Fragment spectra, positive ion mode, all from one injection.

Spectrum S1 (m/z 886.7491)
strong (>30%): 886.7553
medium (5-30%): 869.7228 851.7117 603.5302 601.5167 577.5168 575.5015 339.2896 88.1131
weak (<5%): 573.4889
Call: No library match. No confident formula. Losses from the precursor: NH3 to 869.7228, H2O + NH3 to 851.7117. Retention 586 s.

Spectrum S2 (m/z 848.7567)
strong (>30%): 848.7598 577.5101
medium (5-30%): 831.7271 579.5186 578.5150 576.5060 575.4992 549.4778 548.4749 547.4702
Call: Best ion formula, uncertain: C53H100NO6+. The selected precursor is its M+2 isotope peak. Retention 604 s.

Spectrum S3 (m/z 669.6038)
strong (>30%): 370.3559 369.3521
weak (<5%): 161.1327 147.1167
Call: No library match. Ranked ion formulas (unconfirmed): C42H77N4O2+ (84% of fragment height). Retention 657 s.

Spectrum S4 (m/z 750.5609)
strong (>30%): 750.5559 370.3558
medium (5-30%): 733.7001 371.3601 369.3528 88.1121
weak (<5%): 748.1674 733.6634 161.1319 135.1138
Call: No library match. No confident formula. Fragments with one fitting formula: 161.1319 C12H17+, 88.1121 C5H14N+. Retention 685 s.

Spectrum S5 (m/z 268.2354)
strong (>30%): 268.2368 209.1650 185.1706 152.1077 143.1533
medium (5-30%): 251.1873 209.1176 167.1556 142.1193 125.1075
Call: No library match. No confident formula. Fragments with one fitting formula: 143.1533 C8H19N2+. Retention 726 s.

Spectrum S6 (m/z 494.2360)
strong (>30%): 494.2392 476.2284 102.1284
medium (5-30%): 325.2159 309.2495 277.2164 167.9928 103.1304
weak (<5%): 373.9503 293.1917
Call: Best ion formula, uncertain: C26H40NO4S2+. Estimated probability 0.66. Retention 743 s.
Peak assignments: 102.1284 C6H16N+; 167.9928 C7H6NS2+; 277.2164 C18H29O2+; 293.1917 C18H29OS+; 325.2159 C22H29O2+ loss of C4H11NO2S2; 476.2284 C26H38NO3S2+ loss of H2O; 494.2392 C26H40NO4S2+ precursor

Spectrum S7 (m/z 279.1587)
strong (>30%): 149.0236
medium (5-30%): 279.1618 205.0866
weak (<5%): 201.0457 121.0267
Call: Tentatively Dibutyl phthalate, CCCCOC(=O)c1ccccc1C(=O)OCCCC or a related isomer (C16H22O4, [M+H]+). Likely class: Benzene and substituted derivatives. Estimated probability 0.52. Retention 892 s.
Peak assignments: 149.0236 C8H5O3+ loss of C8H18O; 205.0866 C12H13O3+ loss of C4H10O; 279.1618 C16H23O4+ precursor
Chance of each structure for C16H22O4 [M+H]+: Dibutyl phthalate, CCCCOC(=O)c1ccccc1C(=O)OCCCC: 41%; Diisobutyl phthalate, CC(C)COC(=O)c1ccccc1C(=O)OCC(C)C: 9%; Octyl hydrogen phthalate, CCCCCCCCOC(=O)c1ccccc1C(=O)O: 8%; Butyl isobutyl phthalate, CCCCOC(=O)c1ccccc1C(=O)OCC(C)C: 5%; something else: 37%

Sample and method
Run type: pooled QC
Method: positive mode QTOF lipidomics
Study: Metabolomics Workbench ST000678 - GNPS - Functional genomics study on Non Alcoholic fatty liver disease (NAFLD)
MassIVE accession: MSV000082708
